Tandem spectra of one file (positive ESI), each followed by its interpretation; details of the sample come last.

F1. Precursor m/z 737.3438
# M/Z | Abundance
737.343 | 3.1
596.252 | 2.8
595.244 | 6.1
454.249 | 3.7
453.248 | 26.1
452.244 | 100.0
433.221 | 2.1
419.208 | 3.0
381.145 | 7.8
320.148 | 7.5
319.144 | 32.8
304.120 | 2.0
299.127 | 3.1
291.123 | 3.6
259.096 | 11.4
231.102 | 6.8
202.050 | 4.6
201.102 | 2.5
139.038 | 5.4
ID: By mass alone: 139.038 C7H7O3+. Formula candidates: C31H53N4O16+, score 0.14. Eluted at 4.9 min.

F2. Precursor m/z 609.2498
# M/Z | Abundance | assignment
609.250 | 4.9 | precursor
577.222 | 2.7 | 
401.129 | 2.0 | 
307.134 | 2.1 | 
306.132 | 22.1 | 
305.128 | 100.0 | C19H17N2O2+
290.105 | 4.1 | 
277.133 | 5.1 | C18H17N2O+
273.102 | 3.7 | 
188.089 | 3.7 | 
187.086 | 28.5 | C11H11N2O+
ID: Best ion formula, uncertain: C38H33N4O4+. Class: Diazines. Eluted at 5.5 min.

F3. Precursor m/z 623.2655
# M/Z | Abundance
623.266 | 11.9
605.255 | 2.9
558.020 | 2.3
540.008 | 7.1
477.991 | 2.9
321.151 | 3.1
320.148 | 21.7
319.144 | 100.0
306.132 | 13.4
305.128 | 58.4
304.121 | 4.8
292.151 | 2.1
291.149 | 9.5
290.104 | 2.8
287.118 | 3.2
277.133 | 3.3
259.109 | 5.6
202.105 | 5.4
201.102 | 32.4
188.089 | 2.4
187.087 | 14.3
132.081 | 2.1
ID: Formula candidates: C39H35N4O4+, score 0.09. Eluted at 5.6 min.

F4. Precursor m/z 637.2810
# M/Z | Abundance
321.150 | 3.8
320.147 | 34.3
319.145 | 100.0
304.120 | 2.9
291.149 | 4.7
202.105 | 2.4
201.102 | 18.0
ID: Best ion formula, uncertain: C40H37N4O4+. Eluted at 5.4 min.

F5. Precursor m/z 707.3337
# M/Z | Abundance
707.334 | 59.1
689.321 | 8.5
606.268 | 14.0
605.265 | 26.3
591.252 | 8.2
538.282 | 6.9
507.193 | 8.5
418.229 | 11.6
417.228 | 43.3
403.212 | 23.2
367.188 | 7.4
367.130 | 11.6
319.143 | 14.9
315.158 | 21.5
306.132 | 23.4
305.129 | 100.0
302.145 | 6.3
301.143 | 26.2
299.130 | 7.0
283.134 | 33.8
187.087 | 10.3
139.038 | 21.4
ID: Formula candidates: C42H47N2O8+, score 0.15. Eluted at 5.0 min.

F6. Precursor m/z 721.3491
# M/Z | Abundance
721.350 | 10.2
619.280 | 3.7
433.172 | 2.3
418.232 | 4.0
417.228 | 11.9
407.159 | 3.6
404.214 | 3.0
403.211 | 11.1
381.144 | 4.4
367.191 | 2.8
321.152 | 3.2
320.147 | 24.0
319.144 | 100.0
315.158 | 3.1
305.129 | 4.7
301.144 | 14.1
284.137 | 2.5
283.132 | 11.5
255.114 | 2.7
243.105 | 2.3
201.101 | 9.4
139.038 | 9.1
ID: Formula candidates: C43H49N2O8+, score 0.15. Eluted at 5.3 min.

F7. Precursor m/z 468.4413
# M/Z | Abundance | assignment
468.441 | 44.9 | precursor
370.361 | 3.5 | 
369.356 | 25.5 | 
368.352 | 100.0 | C23H46NO2+ loss of C6H12O
329.325 | 3.8 | 
328.321 | 15.4 | C20H42NO2+ loss of C9H16O
313.300 | 2.6 | 
312.298 | 13.5 | 
311.294 | 58.4 | C20H39O2+ loss of C9H19NO
283.177 | 2.1 | 
133.087 | 2.5 | 
123.116 | 5.2 | C9H15+
123.080 | 2.1 | 
102.091 | 11.9 | C5H12NO+
85.065 | 3.2 | 
81.070 | 2.1 | 
ID: [M+H]+ of C29H57NO3; a weak lead is CCCCCCCCCCCCCCCCCC(=O)OCCN1C(C)(C)CC(O)CC1(C)C or something close to it. Eluted at 5.5 min.
Possible structures for C29H57NO3 [M+H]+ (probability): CCCCCCCCCCCCCCCCCC(=O)OCCN1C(C)(C)CC(O)CC1(C)C: 0.69; other: 0.31

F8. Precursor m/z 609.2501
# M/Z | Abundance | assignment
609.250 | 4.8 | precursor
429.153 | 2.5 | 
393.161 | 3.7 | 
365.162 | 2.3 | 
320.147 | 9.9 | 
319.144 | 35.4 | C20H19N2O2+
306.132 | 19.7 | 
305.128 | 100.0 | C19H17N2O2+
291.148 | 3.8 | 
291.113 | 4.1 | C18H15N2O2+
290.104 | 4.4 | 
277.133 | 5.9 | C18H17N2O+
246.095 | 3.8 | 
245.092 | 22.1 | C13H13N2O3+
202.106 | 2.3 | 
201.102 | 16.6 | C12H13N2O+
188.090 | 4.1 | 
187.086 | 28.9 | C11H11N2O+
ID: Best ion formula, uncertain: C38H33N4O4+. Eluted at 5.4 min.

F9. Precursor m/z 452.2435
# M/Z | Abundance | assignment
452.243 | 100.0 | precursor
392.224 | 2.5 | 
271.169 | 1.9 | 
203.182 | 1.7 | 
203.054 | 10.7 | 
202.049 | 79.0 | C11H8NO3+
191.179 | 9.4 | C14H23+
190.049 | 2.7 | 
160.038 | 2.7 | 
149.130 | 2.4 | 
149.042 | 3.3 | 
148.038 | 34.4 | C8H6NO2+
135.116 | 3.7 | C10H15+
133.101 | 2.4 | 
123.080 | 1.9 | 
122.060 | 3.1 | 
121.102 | 2.8 | 
109.064 | 1.8 | 
107.085 | 2.8 | 
106.028 | 3.7 | C6H4NO+
ID: [M+H]+ of C27H33NO5; best candidate, uncertain: GERI-BP001, CC(=O)OC1CCC2(C)C3Cc4c(cc(-c5cccnc5)oc4=O)OC3(C)CCC2C1(C)C. Eluted at 5.0 min.
Possible structures for C27H33NO5 [M+H]+ (probability): GERI-BP001, CC(=O)OC1CCC2(C)C3Cc4c(cc(-c5cccnc5)oc4=O)OC3(C)CCC2C1(C)C: 0.63; COC(=O)C1CCC2(C)C3Cc4c(cc(-c5cccnc5)oc4=O)OC3(C)CCC2C1(C)C: 0.04; other: 0.33

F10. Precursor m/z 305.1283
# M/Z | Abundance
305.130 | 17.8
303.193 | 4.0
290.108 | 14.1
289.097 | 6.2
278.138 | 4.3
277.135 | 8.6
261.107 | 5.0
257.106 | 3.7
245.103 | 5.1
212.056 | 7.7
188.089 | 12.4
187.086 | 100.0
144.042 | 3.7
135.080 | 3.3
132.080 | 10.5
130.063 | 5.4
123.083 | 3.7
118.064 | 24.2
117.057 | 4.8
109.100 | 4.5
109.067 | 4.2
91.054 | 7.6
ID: By mass alone: 132.080 C9H10N+, 91.054 C7H7+. Formula candidates: C19H17N2O2+, score 0.43. Eluted at 5.5 min.

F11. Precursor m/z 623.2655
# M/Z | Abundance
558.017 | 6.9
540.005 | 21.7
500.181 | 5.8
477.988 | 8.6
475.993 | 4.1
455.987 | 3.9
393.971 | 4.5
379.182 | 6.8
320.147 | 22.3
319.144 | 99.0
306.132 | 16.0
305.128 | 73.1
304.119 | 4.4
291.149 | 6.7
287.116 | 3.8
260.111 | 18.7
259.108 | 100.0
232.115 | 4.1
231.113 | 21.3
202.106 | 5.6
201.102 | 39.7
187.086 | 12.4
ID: Formula candidates: C26H43N2O15+, score 0.46. Eluted at 5.6 min.

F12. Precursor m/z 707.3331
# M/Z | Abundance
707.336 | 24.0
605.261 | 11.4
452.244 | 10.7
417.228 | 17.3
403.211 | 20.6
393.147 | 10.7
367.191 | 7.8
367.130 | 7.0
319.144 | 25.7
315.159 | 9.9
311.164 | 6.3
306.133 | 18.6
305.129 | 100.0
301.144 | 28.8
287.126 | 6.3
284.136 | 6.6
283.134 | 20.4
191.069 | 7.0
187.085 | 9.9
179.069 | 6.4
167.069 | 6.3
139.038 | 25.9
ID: By mass alone: 139.038 C7H7O3+. Formula candidates: C42H47N2O8+, score 0.21. Eluted at 5.0 min.

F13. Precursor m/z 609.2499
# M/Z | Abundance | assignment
309.128 | 12.8 | 
307.150 | 15.9 | C15H21N3O4+•
306.129 | 36.1 | 
305.129 | 100.0 | 
295.153 | 12.1 | C17H19N4O+
293.131 | 11.1 | C23H17+
255.121 | 10.9 | C11H17N3O4+•
251.091 | 10.5 | C14H11N4O+
237.109 | 29.2 | C11H15N3O3+•
223.095 | 10.0 | C12H15O4+
221.111 | 12.9 | 
209.078 | 22.4 | C9H11N3O3+•
205.081 | 10.3 | 
194.153 | 15.0 | C12H20NO+
193.083 | 14.0 | C9H11N3O2+•
187.085 | 27.1 | C11H11N2O+
179.104 | 9.5 | 
151.075 | 11.8 | C9H11O2+
137.057 | 20.0 | C6H7N3O+•
123.041 | 11.9 | 
99.044 | 11.0 | C5H7O2+
97.063 | 17.4 | 
ID: Best ion formula, uncertain: C38H33N4O4+. A better scan would help confirm this. Eluted at 4.9 min.

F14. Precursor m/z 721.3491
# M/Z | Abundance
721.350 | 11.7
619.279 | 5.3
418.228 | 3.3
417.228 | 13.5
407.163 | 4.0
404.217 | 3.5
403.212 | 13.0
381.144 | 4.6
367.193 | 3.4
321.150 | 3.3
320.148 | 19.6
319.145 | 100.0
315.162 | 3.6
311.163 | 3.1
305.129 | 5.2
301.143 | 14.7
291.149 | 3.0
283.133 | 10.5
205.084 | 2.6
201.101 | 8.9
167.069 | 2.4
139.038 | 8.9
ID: Formula candidates: C43H49N2O8+, score 0.14. Eluted at 5.3 min.

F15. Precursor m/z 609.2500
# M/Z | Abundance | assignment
609.251 | 7.0 | precursor
592.241 | 2.6 | 
591.240 | 5.9 | C38H31N4O3+ loss of H2O
405.162 | 2.6 | 
320.146 | 2.2 | 
319.144 | 6.1 | C20H19N2O2+
307.134 | 2.8 | 
306.132 | 22.9 | 
305.129 | 100.0 | C19H17N2O2+
290.106 | 2.8 | 
278.137 | 4.8 | 
277.134 | 26.4 | C18H17N2O+
201.102 | 3.4 | 
188.089 | 4.9 | 
187.086 | 33.6 | C11H11N2O+
132.080 | 6.6 | C9H10N+
ID: Best ion formula, uncertain: C38H33N4O4+. Class: Diazines. Eluted at 5.3 min.

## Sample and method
Species: Penicillium expansum
Acquired on: impact HD
Preparation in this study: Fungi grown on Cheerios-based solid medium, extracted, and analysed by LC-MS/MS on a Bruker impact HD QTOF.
Material: fungal culture extract
Medium: Cheerios-based medium
Study: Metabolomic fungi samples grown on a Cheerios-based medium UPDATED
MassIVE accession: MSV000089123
